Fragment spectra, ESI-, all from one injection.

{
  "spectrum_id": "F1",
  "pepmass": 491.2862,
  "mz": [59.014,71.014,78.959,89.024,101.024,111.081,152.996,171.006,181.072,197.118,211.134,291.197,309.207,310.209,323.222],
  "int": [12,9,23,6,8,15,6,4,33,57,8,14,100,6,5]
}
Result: Composition C24H43O10-; not identified further. Energy setting: 27.5.

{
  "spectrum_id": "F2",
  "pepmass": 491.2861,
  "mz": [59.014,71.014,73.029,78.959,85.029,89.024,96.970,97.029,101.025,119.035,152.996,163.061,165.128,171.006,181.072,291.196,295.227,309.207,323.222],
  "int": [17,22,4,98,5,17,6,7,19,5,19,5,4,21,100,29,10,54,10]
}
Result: Composition C24H43O10-; not identified further. Energy setting: 27.5.

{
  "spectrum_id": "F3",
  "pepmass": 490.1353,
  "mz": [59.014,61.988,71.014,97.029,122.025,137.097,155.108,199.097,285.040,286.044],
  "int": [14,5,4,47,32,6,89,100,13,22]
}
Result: Fragments with one fitting formula: 155.108 C9H15O2-, 137.097 C9H13O-, 122.025 C6H4NO2-, 97.029 C5H5O2-, 59.014 C2H3O2-. Energy setting: 27.5.

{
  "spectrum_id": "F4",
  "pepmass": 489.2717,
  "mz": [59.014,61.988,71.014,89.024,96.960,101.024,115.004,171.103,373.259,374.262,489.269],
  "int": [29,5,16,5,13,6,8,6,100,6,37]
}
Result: Best ion formula, uncertain: C24H41O10-. Energy setting: 27.5.

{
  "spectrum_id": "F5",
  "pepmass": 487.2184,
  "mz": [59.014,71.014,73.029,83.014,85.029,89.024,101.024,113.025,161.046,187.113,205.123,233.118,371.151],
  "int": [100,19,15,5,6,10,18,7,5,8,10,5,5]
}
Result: Best ion formula, uncertain: C23H35O11-. (p = 0.83). Energy setting: 27.5.
Fragment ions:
- 371.151 = C21H23O6- loss of C2H12O5
- 205.123 = C13H17O2-
- 187.113 = C13H15O-
- 161.046 = C6H9O5-
- 113.025 = C5H5O3-
- 101.024 = C4H5O3-
- 89.024 = C3H5O3-
- 85.029 = C4H5O2-
- 83.014 = C4H3O2-
- 73.029 = C3H5O2-
- 71.014 = C3H3O2-
- 59.014 = C2H3O2-

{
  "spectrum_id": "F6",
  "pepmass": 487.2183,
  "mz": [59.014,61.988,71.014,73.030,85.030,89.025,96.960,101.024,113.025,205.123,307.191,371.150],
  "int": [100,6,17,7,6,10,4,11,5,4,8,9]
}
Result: Best ion formula, uncertain: C23H35O11-. (p = 0.83). Energy setting: 27.5.
Fragment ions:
- 371.150 = C21H23O6- loss of C2H12O5
- 205.123 = C13H17O2-
- 113.025 = C5H5O3-
- 101.024 = C4H5O3-
- 89.025 = C3H5O3-
- 85.030 = C4H5O2-
- 73.030 = C3H5O2-
- 71.014 = C3H3O2-
- 59.014 = C2H3O2-

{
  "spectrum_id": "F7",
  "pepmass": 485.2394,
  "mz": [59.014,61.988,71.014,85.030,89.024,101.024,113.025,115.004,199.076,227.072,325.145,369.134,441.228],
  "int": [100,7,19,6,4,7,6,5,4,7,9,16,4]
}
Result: Best ion formula, uncertain: C24H37O10-. (p = 0.57). Energy setting: 27.5.
Fragment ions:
- 227.072 = C14H11O3-
- 199.076 = C13H11O2-
- 115.004 = C4H3O4-
- 113.025 = C5H5O3-
- 101.024 = C4H5O3-
- 89.024 = C3H5O3-
- 85.030 = C4H5O2-
- 71.014 = C3H3O2-
- 59.014 = C2H3O2-

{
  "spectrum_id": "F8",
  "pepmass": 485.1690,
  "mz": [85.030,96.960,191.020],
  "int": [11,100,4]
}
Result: Ion C19H33O12S-, likely [M-H]- of C19H34O12S; structure open. (p = 0.89). Energy setting: 27.5.
Fragment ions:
- 191.020 = C6H7O7-
- 96.960 = HO4S-
- 85.030 = C4H5O2-

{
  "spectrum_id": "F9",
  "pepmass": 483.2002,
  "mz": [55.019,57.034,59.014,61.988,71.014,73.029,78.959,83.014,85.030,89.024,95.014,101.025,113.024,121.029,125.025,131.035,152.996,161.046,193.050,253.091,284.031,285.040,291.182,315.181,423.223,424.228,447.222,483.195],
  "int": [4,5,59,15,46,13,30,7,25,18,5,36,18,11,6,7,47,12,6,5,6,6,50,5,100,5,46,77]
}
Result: Fragments with one fitting formula: 161.046 C6H9O5-, 125.025 C6H5O3-, 121.029 C7H5O2-, 113.024 C5H5O3-, 101.025 C4H5O3-, 89.024 C3H5O3-, 85.030 C4H5O2-, 83.014 C4H3O2-, 73.029 C3H5O2-, 71.014 C3H3O2-, 59.014 C2H3O2-, 57.034 C3H5O-. Energy setting: 27.5.

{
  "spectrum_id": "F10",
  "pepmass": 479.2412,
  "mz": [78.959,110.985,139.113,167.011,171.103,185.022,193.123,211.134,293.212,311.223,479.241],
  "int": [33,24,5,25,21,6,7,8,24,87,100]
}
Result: Best ion formula, uncertain: C22H40O9P-. (p = 0.73). Energy setting: 27.5.
Fragment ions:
- 479.241 = precursor
- 293.212 = C18H29O3- loss of C4H11O6P
- 211.134 = C12H19O3-
- 193.123 = C12H17O2-
- 185.022 = C4H10O6P-
- 171.103 = C9H15O3-
- 167.011 = C4H8O5P-
- 139.113 = C9H15O-
- 110.985 = CH4O4P-
- 78.959 = O3P-

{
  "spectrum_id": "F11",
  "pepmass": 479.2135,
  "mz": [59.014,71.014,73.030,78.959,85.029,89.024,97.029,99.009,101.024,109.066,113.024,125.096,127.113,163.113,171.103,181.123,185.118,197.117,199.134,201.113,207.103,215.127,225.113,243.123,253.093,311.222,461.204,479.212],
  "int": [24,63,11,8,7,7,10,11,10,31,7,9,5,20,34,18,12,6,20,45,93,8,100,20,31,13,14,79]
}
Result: Losses from the precursor: H2O to 461.204. Fragments with one fitting formula: 127.113 C8H15O-, 109.066 C7H9O-, 101.024 C4H5O3-, 99.009 C4H3O3-, 73.030 C3H5O2-, 71.014 C3H3O2-, 59.014 C2H3O2-. Energy setting: 27.5.

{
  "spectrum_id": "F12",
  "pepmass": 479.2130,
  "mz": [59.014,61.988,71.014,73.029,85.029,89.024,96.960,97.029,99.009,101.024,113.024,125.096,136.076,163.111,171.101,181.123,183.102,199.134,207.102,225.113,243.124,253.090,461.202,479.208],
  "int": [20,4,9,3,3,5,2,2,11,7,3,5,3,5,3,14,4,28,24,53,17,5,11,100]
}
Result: Fragments with one fitting formula: 101.024 C4H5O3-, 99.009 C4H3O3-, 85.029 C4H5O2-, 73.029 C3H5O2-, 71.014 C3H3O2-, 59.014 C2H3O2-. Energy setting: 27.5.

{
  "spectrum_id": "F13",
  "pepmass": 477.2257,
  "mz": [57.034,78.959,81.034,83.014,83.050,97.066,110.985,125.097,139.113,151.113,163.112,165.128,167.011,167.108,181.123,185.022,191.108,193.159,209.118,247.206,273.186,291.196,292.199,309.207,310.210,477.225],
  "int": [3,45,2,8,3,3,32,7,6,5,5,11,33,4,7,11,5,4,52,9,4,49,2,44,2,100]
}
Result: Best ion formula, uncertain: C22H38O9P-. (p = 0.51). Energy setting: 27.5.
Fragment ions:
- 477.225 = precursor
- 273.186 = C18H25O2-
- 209.118 = C12H17O3-
- 191.108 = C12H15O2-
- 185.022 = C4H10O6P-
- 181.123 = C11H17O2-
- 167.108 = C10H15O2-
- 167.011 = C4H8O5P-
- 165.128 = C11H17O-
- 151.113 = C10H15O-
- 139.113 = C9H15O-
- 125.097 = C8H13O-
- 110.985 = CH4O4P-
- 97.066 = C6H9O-
- 83.050 = C5H7O-
- 83.014 = C4H3O2-
- 81.034 = C5H5O-
- 78.959 = O3P-
- 57.034 = C3H5O-

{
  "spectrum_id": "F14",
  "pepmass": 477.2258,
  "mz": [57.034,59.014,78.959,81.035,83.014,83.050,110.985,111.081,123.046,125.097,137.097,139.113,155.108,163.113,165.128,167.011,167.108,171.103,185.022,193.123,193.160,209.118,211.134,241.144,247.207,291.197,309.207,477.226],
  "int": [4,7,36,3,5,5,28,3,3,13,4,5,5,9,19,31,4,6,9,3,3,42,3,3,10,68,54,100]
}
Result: Best ion formula, uncertain: C22H38O9P-. (p = 0.51). Energy setting: 27.5.
Fragment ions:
- 477.226 = precursor
- 309.207 = C18H29O4- loss of C4H9O5P
- 291.197 = C18H27O3- loss of C4H11O6P
- 247.207 = C17H27O-
- 211.134 = C12H19O3-
- 209.118 = C12H17O3-
- 193.160 = C13H21O-
- 193.123 = C12H17O2-
- 185.022 = C4H10O6P-
- 171.103 = C9H15O3-
- 167.108 = C10H15O2-
- 167.011 = C4H8O5P-
- 165.128 = C11H17O-
- 163.113 = C11H15O-
- 155.108 = C9H15O2-
- 139.113 = C9H15O-
- 137.097 = C9H13O-
- 125.097 = C8H13O-
- 123.046 = C7H7O2-
- 111.081 = C7H11O-
- 110.985 = CH4O4P-
- 83.050 = C5H7O-
- 83.014 = C4H3O2-
- 81.035 = C5H5O-
- 78.959 = O3P-
- 59.014 = C2H3O2-
- 57.034 = C3H5O-

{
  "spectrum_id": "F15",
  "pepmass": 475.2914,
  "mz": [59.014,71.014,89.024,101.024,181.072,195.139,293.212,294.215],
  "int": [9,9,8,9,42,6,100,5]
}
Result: Best ion formula, uncertain: C24H43O9-. (p = 0.81). Energy setting: 27.5.
Fragment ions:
- 293.212 = C18H29O3- loss of C6H14O6
- 195.139 = C12H19O2-
- 181.072 = C6H13O6-
- 101.024 = C4H5O3-
- 89.024 = C3H5O3-
- 71.014 = C3H3O2-
- 59.014 = C2H3O2-

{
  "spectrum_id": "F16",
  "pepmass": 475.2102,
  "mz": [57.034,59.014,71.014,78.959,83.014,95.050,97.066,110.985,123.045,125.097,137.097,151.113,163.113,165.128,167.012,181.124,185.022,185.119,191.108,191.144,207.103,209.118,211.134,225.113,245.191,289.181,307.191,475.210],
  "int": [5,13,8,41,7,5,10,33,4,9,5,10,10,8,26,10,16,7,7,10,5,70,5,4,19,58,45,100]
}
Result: Ion C22H36O9P-, likely [M-H]- of C22H37O9P; structure open. (p = 0.75). Energy setting: 27.5.
Fragment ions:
- 475.210 = precursor
- 289.181 = C18H25O3- loss of C4H11O6P
- 245.191 = C17H25O-
- 211.134 = C12H19O3-
- 209.118 = C12H17O3-
- 207.103 = C12H15O3-
- 191.144 = C13H19O-
- 191.108 = C12H15O2-
- 185.119 = C10H17O3-
- 185.022 = C4H10O6P-
- 181.124 = C11H17O2-
- 167.012 = C4H8O5P-
- 165.128 = C11H17O-
- 163.113 = C11H15O-
- 151.113 = C10H15O-
- 137.097 = C9H13O-
- 125.097 = C8H13O-
- 123.045 = C7H7O2-
- 110.985 = CH4O4P-
- 97.066 = C6H9O-
- 95.050 = C6H7O-
- 83.014 = C4H3O2-
- 78.959 = O3P-
- 71.014 = C3H3O2-
- 59.014 = C2H3O2-
- 57.034 = C3H5O-

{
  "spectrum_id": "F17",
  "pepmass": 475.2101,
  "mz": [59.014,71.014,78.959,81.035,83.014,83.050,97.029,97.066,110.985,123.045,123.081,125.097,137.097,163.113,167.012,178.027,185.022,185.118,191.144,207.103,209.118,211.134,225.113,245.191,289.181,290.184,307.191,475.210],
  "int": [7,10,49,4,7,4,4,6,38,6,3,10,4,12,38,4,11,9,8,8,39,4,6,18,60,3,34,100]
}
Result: Ion C22H36O9P-, likely [M-H]- of C22H37O9P; structure open. (p = 0.75). Energy setting: 27.5.
Fragment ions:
- 475.210 = precursor
- 307.191 = C18H27O4- loss of C4H9O5P
- 289.181 = C18H25O3- loss of C4H11O6P
- 245.191 = C17H25O-
- 225.113 = C12H17O4-
- 211.134 = C12H19O3-
- 209.118 = C12H17O3-
- 207.103 = C12H15O3-
- 191.144 = C13H19O-
- 185.118 = C10H17O3-
- 185.022 = C4H10O6P-
- 167.012 = C4H8O5P-
- 163.113 = C11H15O-
- 137.097 = C9H13O-
- 125.097 = C8H13O-
- 123.081 = C8H11O-
- 123.045 = C7H7O2-
- 110.985 = CH4O4P-
- 97.066 = C6H9O-
- 97.029 = C5H5O2-
- 83.050 = C5H7O-
- 83.014 = C4H3O2-
- 81.035 = C5H5O-
- 78.959 = O3P-
- 71.014 = C3H3O2-
- 59.014 = C2H3O2-

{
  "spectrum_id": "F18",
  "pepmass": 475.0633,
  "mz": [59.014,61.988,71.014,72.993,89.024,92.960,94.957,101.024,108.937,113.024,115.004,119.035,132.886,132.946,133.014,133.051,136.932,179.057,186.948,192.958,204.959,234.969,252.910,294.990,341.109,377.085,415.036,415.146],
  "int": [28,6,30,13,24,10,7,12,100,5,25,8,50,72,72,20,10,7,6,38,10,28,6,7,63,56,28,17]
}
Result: Fragments with one fitting formula: 115.004 C4H3O4-, 113.024 C5H5O3-, 101.024 C4H5O3-, 89.024 C3H5O3-, 72.993 C2HO3-, 71.014 C3H3O2-, 59.014 C2H3O2-. Energy setting: 27.5.

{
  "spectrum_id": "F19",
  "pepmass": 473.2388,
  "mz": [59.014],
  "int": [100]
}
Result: Best ion formula, uncertain: C23H37O10-. (p = 0.51). Energy setting: 27.5.
Fragment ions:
- 59.014 = C2H3O2-

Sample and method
Source given for the study: Boehmeria nivea
Mass spectrometer: Q Exactive
Study: Reference metabolome of Boehmeria nivea, several tissues, redundant spectra removed
